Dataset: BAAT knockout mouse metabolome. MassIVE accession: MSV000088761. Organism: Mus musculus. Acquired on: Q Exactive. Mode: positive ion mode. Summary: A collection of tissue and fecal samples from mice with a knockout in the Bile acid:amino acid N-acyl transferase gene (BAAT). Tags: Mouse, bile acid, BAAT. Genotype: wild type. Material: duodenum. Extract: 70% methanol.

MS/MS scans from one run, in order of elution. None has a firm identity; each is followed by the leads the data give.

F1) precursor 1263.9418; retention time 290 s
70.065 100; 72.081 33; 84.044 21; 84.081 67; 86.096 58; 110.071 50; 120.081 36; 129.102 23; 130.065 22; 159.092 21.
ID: Fragments with one fitting formula: 159.092 C10H11N2+, 130.065 C9H8N+, 129.102 C6H13N2O+, 120.081 C8H10N+, 110.071 C5H8N3+, 86.096 C5H12N+, 84.081 C5H10N+, 84.044 C4H6NO+, 72.081 C4H10N+, 70.065 C4H8N+.

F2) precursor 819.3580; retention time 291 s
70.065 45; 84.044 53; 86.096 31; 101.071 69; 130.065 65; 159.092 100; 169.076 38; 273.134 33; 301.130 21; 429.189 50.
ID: Fragments with one fitting formula: 159.092 C10H11N2+, 130.065 C9H8N+, 101.071 C4H9N2O+, 86.096 C5H12N+, 84.044 C4H6NO+, 70.065 C4H8N+.

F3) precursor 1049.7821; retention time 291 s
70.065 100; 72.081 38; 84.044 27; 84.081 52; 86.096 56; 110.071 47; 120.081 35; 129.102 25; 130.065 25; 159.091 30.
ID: Fragments with one fitting formula: 159.091 C10H11N2+, 130.065 C9H8N+, 129.102 C6H13N2O+, 120.081 C8H10N+, 110.071 C5H8N3+, 86.096 C5H12N+, 84.081 C5H10N+, 84.044 C4H6NO+, 72.081 C4H10N+, 70.065 C4H8N+.

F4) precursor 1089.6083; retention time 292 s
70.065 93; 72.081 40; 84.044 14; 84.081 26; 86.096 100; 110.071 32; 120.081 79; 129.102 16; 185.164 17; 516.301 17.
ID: Fragments with one fitting formula: 129.102 C6H13N2O+, 120.081 C8H10N+, 110.071 C5H8N3+, 86.096 C5H12N+, 84.081 C5H10N+, 84.044 C4H6NO+, 72.081 C4H10N+, 70.065 C4H8N+.

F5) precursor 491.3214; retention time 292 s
70.065 12 [C4H8N+]; 72.081 43 [C4H10N+]; 86.096 100 [C5H12N+]; 120.081 63 [C8H10N+]; 185.164 15 [C10H21N2O+]; 213.160 18 [C11H21N2O2+]; 219.150 11 [C13H19N2O+]; 245.185 13 [C12H25N2O3+]; 247.144 13 [C14H19N2O2+]; 279.170 19 [C15H23N2O3+].
ID: [M+H]+ of C26H42N4O5; a weak lead is CC(C)CC(N)C(=O)NC(CC(C)C)C(=O)NC(C(=O)NC(Cc1ccccc1)C(=O)O)C(C)C or something close to it. Class: Polypeptides.

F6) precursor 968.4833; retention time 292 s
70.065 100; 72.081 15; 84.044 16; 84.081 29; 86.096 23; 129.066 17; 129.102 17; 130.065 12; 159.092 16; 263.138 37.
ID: Fragments with one fitting formula: 159.092 C10H11N2+, 130.065 C9H8N+, 129.102 C6H13N2O+, 129.066 C5H9N2O2+, 86.096 C5H12N+, 84.081 C5H10N+, 84.044 C4H6NO+, 72.081 C4H10N+, 70.065 C4H8N+.

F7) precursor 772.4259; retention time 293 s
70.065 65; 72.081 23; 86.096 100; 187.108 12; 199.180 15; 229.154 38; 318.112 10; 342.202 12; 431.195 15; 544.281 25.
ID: Fragments with one fitting formula: 86.096 C5H12N+, 72.081 C4H10N+, 70.065 C4H8N+.

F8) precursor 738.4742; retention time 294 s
70.065 100 [C4H8N+]; 86.096 33 [C5H12N+]; 116.070 9 [C5H10NO2+]; 173.128 11 [C8H17N2O2+]; 183.149 45 [C10H19N2O+]; 211.144 32 [C11H19N2O2+]; 310.211 15 [C14H26N6O2+•]; 423.296 9; 492.317 9; 510.329 8 [C25H44N5O6+].
ID: Likely formula C36H63N7O9 ([M+H]+, ion C36H64N7O9+). Class: Polypeptides.
